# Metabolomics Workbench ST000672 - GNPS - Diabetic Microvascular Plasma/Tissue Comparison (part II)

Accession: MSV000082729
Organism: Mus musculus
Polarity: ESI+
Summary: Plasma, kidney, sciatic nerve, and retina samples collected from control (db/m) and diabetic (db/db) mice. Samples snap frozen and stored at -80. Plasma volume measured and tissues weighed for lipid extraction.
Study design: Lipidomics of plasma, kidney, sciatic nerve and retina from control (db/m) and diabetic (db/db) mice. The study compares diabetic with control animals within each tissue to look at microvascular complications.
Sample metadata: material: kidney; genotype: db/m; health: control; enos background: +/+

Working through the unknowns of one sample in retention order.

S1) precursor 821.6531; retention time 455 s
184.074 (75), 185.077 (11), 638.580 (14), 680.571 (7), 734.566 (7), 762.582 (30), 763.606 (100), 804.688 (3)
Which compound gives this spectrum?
Likely the lipid SM 41:2;O2 (C46H91N2O6P, [M+Na]+). (p = 0.86).
Assigned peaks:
m/z 680.571 C39H80NNaO4P+
m/z 762.582 C43H82NNaO6P+
m/z 763.606 C43H85N2NaO5P+

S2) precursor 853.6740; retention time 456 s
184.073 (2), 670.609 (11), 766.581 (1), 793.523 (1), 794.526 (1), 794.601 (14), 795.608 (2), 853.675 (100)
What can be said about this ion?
Tentatively the lipid SM 42:1;O3 (C47H95N2O7P, [M+Na]+). This ion alone may not settle the call. (p = 0.51).
Assigned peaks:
m/z 794.601 C44H86NNaO7P+
m/z 853.675 precursor

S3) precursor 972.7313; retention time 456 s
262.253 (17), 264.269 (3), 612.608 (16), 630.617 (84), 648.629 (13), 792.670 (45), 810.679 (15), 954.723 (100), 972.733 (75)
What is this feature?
Tentatively the lipid Hex2Cer 42:2;O2 (C54H101NO13, [M+H]+). (p = 0.56).
Assigned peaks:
m/z 262.253 C18H32N+
m/z 612.608 C42H78NO+
m/z 630.617 C42H80NO2+
m/z 648.629 C42H82NO3+
m/z 792.670 C48H90NO7+
m/z 810.679 C48H92NO8+
m/z 954.723 C54H100NO12+
m/z 972.733 precursor

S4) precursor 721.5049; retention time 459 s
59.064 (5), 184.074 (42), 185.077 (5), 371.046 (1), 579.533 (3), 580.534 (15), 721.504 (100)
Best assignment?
Best ion formula, uncertain: C44H70N2O4P+. This ion alone may not settle the call. (p = 0.69)

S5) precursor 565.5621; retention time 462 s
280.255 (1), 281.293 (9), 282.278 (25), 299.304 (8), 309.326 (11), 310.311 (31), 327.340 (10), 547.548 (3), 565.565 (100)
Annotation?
Likely N-[2-(hexadecanoylamino)ethyl]octadecanamide, CCCCCCCCCCCCCCCCCC(=O)NCCNC(=O)CCCCCCCCCCCCCCC or a close isomer (C36H72N2O2, [M+H]+). Class: Fatty Acyls. (p = 0.73).
Chance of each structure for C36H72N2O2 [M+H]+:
N-[2-(hexadecanoylamino)ethyl]octadecanamide, CCCCCCCCCCCCCCCCCC(=O)NCCNC(=O)CCCCCCCCCCCCCCC (73%)
something else (27%)
Assigned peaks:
m/z 282.278 C18H36NO+
m/z 309.326 C20H41N2+
m/z 310.311 C20H40NO+
m/z 565.565 precursor

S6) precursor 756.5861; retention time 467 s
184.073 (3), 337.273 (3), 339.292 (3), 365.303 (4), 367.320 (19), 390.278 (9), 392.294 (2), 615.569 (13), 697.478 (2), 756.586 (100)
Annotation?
Precursor loses C2H8NO4P to 615.569. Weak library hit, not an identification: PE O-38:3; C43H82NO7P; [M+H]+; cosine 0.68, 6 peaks. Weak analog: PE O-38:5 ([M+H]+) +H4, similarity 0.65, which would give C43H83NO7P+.

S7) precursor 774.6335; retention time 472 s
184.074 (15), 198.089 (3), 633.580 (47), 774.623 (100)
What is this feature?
Tentatively the lipid PC O-36:1 (C44H88NO7P, [M+H]+). A better scan would help confirm this. (p = 0.67).
Assigned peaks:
m/z 198.089 C6H17NO4P+
m/z 633.580 C41H77O4+

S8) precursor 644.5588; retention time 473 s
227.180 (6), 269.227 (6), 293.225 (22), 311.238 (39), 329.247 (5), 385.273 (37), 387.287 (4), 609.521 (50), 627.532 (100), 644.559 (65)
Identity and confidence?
Best ion formula, uncertain: C41H74NO4+.
Assigned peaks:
m/z 227.180 C17H23+
m/z 269.227 C20H29+
m/z 293.225 C22H29+
m/z 311.238 C22H31O+
m/z 329.247 C22H33O2+
m/z 627.532 C41H71O4+
m/z 644.559 precursor

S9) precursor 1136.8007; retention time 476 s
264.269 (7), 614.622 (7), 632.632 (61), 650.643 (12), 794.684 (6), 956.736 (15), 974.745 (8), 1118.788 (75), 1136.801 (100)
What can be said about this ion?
C60H114NO18+; most likely C60H113NO18 as [M+H]+. No structure assigned. Class: Sphingolipids. (p = 0.97).
Chance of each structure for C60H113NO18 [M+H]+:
CCCCCCCCCCCCCC=CC(O)C(COC1OC(COC2OC(CO)C(OC3OC(CO)C(O)C(O)C3O)C(O)C2O)C(O)C(O)C1O)NC(=O)CCCCCCCCCCCCCCCCCCCCCCC (23%)
CCCCCCCCCCCCCC=CC(O)C(COC1OC(CO)C(O)C(OC2OC(CO)C(O)C(O)C2O)C1OC1OC(CO)C(O)C(O)C1O)NC(=O)CCCCCCCCCCCCCCCCCCCCCCC (12%)
CCCCCCCCCCCCCC=CC(O)C(COC1OC(CO)C(OC2OC(CO)C(OC3OC(CO)C(O)C(O)C3O)C(O)C2O)C(O)C1O)NC(=O)CCCCCCCCCCCCCCCCCCCCCCC (12%)
iGb3Cer d18:1/24:0, CCCCCCCCCCCCCC=CC(O)C(COC1OC(CO)C(OC2OC(CO)C(O)C(OC3OC(CO)C(O)C(O)C3O)C2O)C(O)C1O)NC(=O)CCCCCCCCCCCCCCCCCCCCCCC (5%)
something else (48%)
Assigned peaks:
m/z 264.269 C18H34N+
m/z 632.632 C42H82NO2+
m/z 650.643 C42H84NO3+
m/z 794.684 C48H92NO7+
m/z 974.745 C58H102O11+•
m/z 1118.788 C60H112NO17+
m/z 1136.801 precursor

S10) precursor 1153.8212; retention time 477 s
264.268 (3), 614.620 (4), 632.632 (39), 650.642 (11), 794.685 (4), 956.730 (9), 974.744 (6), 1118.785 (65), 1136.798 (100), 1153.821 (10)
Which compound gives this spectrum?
C60H117N2O18+; most likely C60H113NO18 as [M+NH4]+. No structure assigned. Class: Sphingolipids. (p = 0.98).
Chance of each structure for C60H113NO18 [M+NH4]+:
CCCCCCCCCCCCCC=CC(O)C(COC1OC(CO)C(O)C(OC2OC(CO)C(O)C(O)C2O)C1OC1OC(CO)C(O)C(O)C1O)NC(=O)CCCCCCCCCCCCCCCCCCCCCCC (18%)
iGb3Cer d18:0/24:1, CCCCCCCCC=CCCCCCCCCCCCCCC(=O)NC(COC1OC(CO)C(OC2OC(CO)C(O)C(OC3OC(CO)C(O)C(O)C3O)C2O)C(O)C1O)C(O)CCCCCCCCCCCCCCC (13%)
CCCCCCCCCCCCCC=CC(O)C(COC1OC(CO)C(OC2OC(CO)C(OC3OC(CO)C(O)C(O)C3O)C(O)C2O)C(O)C1O)NC(=O)CCCCCCCCCCCCCCCCCCCCCCC (11%)
CCCCCCCCCCCCCCCCCCCCCCCCCCCCCCCCCC=CC(O)C(COC1OC(CO)C(OC2OC(CO)C(OC3OC(CO)C(O)C(O)C3O)C(O)C2O)C(O)C1O)NC(=O)CCC (7%)
CCCCCCCCCCCCCC=CC(O)C(COC1OC(COC2OC(CO)C(OC3OC(CO)C(O)C(O)C3O)C(O)C2O)C(O)C(O)C1O)NC(=O)CCCCCCCCCCCCCCCCCCCCCCC (5%)
something else (46%)
Assigned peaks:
m/z 650.642 C42H84NO3+
m/z 794.685 C48H92NO7+
m/z 956.730 C50H102NO15+
m/z 1136.798 C60H114NO18+
m/z 1153.821 precursor

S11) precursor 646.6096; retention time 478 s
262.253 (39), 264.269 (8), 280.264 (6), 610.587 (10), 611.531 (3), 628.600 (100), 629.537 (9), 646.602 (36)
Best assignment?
Composition C42H80NO3+; not identified further. A better scan would help confirm this.

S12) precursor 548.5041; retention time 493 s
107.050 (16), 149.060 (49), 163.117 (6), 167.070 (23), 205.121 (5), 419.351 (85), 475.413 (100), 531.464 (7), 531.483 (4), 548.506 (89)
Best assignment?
Likely Irganox 1076, CCCCCCCCCCCCCCCCCCOC(=O)CCc1cc(C(C)(C)C)c(O)c(C(C)(C)C)c1 or a close isomer (C35H62O3, [M+NH4]+). Class: Fatty Acyls. (p = 0.87).
Chance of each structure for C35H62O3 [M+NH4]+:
Irganox 1076, CCCCCCCCCCCCCCCCCCOC(=O)CCc1cc(C(C)(C)C)c(O)c(C(C)(C)C)c1 (39%)
octadecyl 3-(2,3-ditert-butyl-4-hydroxyphenyl)propanoate, CCCCCCCCCCCCCCCCCCOC(=O)CCc1ccc(O)c(C(C)(C)C)c1C(C)(C)C (3%)
something else (58%)
Assigned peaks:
m/z 107.050 C7H7O+
m/z 149.060 C9H9O2+
m/z 167.070 C9H11O3+
m/z 419.351 C27H47O3+
m/z 475.413 C31H55O3+
m/z 548.506 precursor

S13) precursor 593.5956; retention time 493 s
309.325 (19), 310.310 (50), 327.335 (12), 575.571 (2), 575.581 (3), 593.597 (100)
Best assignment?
Likely CCCCCCCCCCCCCCCCCC(=O)NCCNC(=O)CCCCCCCCCCCCCCCCC or a close isomer (C38H76N2O2, [M+H]+). Class: Fatty Acyls. (p = 0.75).
Chance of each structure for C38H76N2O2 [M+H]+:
CCCCCCCCCCCCCCCCCC(=O)NCCNC(=O)CCCCCCCCCCCCCCCCC (75%)
something else (25%)
Assigned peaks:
m/z 309.325 C20H41N2+
m/z 310.310 C20H40NO+
m/z 593.597 precursor

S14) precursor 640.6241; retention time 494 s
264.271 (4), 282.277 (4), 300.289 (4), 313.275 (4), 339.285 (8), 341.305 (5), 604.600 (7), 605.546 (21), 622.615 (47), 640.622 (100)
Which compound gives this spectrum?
Tentatively the lipid Cer 40:0;O3 (C40H81NO4, [M+H]+). (p = 0.66).
Assigned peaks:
m/z 264.271 C18H34N+
m/z 300.289 C18H38NO2+
m/z 313.275 C19H37O3+
m/z 341.305 C21H41O3+
m/z 622.615 C40H80NO3+
m/z 640.622 precursor

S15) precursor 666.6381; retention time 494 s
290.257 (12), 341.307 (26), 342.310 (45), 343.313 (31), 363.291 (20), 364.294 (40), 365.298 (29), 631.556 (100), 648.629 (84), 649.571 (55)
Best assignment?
Best ion formula, uncertain: C42H84NO4+.

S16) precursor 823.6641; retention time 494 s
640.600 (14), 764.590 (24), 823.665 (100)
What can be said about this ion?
C46H93N2NaO6P+; most likely C46H93N2O6P as [M+Na]+. No structure assigned. (p = 0.87).
Assigned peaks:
m/z 764.590 C43H84NNaO6P+
m/z 823.665 precursor

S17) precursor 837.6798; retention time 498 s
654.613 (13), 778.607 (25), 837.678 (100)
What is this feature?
Lipid SM 42:1;O2 (C47H95N2O6P, [M+Na]+); chains and positions are not fixed. (p = 0.94).
Assigned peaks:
m/z 778.607 C44H86NNaO6P+
m/z 837.678 precursor

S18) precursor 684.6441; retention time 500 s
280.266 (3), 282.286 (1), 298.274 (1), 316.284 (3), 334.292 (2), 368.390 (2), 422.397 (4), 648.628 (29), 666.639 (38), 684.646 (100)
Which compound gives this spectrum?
Precursor loses H2O to 666.639, 2 H2O to 648.628. Tentative formulas, best first: C42H86NO5+ (72% of fragment height).

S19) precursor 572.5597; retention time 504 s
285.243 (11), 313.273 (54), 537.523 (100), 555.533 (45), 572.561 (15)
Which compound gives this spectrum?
Best ion formula, uncertain: C35H74NO4+.
Assigned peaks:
m/z 285.243 C17H33O3+
m/z 313.273 C19H37O3+
m/z 537.523 C35H69O3+
m/z 555.533 C35H71O4+
m/z 572.561 precursor

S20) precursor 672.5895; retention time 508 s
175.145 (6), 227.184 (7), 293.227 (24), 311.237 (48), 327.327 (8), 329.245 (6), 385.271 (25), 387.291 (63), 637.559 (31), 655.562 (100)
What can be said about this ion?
Composition C43H78NO4+; not identified further. Class: Glycerolipids. (p = 0.99).
Assigned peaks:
m/z 293.227 C22H29+
m/z 311.237 C22H31O+
m/z 327.327 C21H43O2+
m/z 387.291 C25H39O3+
m/z 637.559 C43H73O3+

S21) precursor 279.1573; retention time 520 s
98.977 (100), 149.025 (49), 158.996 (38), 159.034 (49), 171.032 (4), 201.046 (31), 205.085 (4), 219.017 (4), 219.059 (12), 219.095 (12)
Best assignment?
Likely calcium adduct ion: CaC10H27N2O4+. (p = 0.73)

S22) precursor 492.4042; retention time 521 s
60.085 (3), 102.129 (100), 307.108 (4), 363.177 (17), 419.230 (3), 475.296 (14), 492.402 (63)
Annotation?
Best ion formula, uncertain: C30H54NO4+. This spectrum alone may not be enough to confirm it. (p = 0.66)

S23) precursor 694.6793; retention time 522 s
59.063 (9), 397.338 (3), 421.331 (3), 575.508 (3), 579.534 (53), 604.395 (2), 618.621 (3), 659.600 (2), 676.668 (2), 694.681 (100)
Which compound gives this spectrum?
Likely inorganic or metal-containing ion. A better scan would help confirm this. (p = 0.78)

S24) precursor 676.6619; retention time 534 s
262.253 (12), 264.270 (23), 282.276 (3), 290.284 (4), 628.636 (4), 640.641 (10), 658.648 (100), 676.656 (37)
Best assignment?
Tentatively the lipid Cer 44:2;O2 (C44H85NO3, [M+H]+). (p = 0.58).
Assigned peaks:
m/z 262.253 C18H32N+
m/z 264.270 C18H34N+
m/z 628.636 C43H82NO+
m/z 640.641 C44H82NO+
m/z 658.648 C44H84NO2+
m/z 676.656 precursor

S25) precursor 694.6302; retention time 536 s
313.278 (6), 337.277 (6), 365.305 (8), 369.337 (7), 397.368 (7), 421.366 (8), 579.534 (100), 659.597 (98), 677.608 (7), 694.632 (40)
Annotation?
C43H84NO5+; most likely C43H80O5 as [M+NH4]+. No structure assigned. Class: Glycerolipids. (p = 0.88).
Assigned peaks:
m/z 365.305 C23H41O3+
m/z 369.337 C23H45O3+
m/z 397.368 C25H49O3+
m/z 421.366 C27H49O3+
m/z 579.534 C37H71O4+
m/z 659.597 C43H79O4+
m/z 677.608 C43H81O5+
m/z 694.632 precursor

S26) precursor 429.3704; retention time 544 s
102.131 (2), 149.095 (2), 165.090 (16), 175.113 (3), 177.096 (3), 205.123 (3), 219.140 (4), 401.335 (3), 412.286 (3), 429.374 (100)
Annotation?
Best ion formula, uncertain: C29H49O2+. A better scan would help confirm this.

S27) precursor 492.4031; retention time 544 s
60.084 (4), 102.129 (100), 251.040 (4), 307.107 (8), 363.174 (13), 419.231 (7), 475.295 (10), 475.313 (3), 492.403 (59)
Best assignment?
Fragments with one fitting formula: 102.129 C6H16N+. Tentative formulas, best first: C30H54NO4+ (38% of fragment height).

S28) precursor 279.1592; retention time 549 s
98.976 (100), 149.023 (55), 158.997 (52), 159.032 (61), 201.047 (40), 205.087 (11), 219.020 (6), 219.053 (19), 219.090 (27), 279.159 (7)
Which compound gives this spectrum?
Likely calcium adduct ion: CaC10H27N2O4+. (p = 0.73)

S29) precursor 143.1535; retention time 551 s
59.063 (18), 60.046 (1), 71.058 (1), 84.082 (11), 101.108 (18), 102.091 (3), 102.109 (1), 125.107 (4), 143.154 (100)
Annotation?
C8H19N2+; most likely C8H18N2 as [M+H]+. No structure assigned. Class: Organonitrogen compounds. (p = 0.87).
Chance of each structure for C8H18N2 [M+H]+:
N,N'-di(propan-2-yl)ethene-1,2-diamine, CC(C)NC=CNC(C)C (6%)
N,N'-di(propan-2-yl)ethanimidamide, CC(=NC(C)C)NC(C)C (6%)
something else (88%)
Assigned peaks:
m/z 84.082 C5H10N+
m/z 101.108 C5H13N2+
m/z 143.154 precursor

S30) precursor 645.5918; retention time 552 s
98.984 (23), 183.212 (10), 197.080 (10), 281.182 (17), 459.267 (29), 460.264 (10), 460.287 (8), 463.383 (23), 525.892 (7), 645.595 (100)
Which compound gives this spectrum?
Not annotated.

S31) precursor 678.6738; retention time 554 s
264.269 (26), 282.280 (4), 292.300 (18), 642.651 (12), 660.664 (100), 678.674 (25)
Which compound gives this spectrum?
Tentatively the lipid Cer 44:1;O2 (C44H87NO3, [M+H]+). (p = 0.57).
Assigned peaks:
m/z 264.269 C18H34N+
m/z 292.300 C20H38N+
m/z 660.664 C44H86NO2+
m/z 678.674 precursor

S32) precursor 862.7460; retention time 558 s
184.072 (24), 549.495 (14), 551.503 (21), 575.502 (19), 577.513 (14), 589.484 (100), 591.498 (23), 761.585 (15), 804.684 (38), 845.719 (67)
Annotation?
C53H100NO7+; most likely C53H96O7 as [M+NH4]+. No structure assigned. Class: Glycerolipids. (p = 0.92).
Assigned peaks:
m/z 551.503 C35H67O4+
m/z 575.502 C37H67O4+
m/z 589.484 C37H65O5+
m/z 591.498 C37H67O5+
m/z 804.684 C50H92O7+•

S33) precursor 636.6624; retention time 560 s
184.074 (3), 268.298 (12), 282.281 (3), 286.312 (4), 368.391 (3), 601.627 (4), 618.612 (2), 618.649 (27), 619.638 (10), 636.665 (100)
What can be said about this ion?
Composition C42H86NO2+; not identified further. A better scan would help confirm this.

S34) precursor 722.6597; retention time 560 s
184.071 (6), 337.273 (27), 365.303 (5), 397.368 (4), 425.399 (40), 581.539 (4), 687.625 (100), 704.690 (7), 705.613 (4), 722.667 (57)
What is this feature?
Best ion formula, uncertain: C45H88NO5+. A better scan would help confirm this.
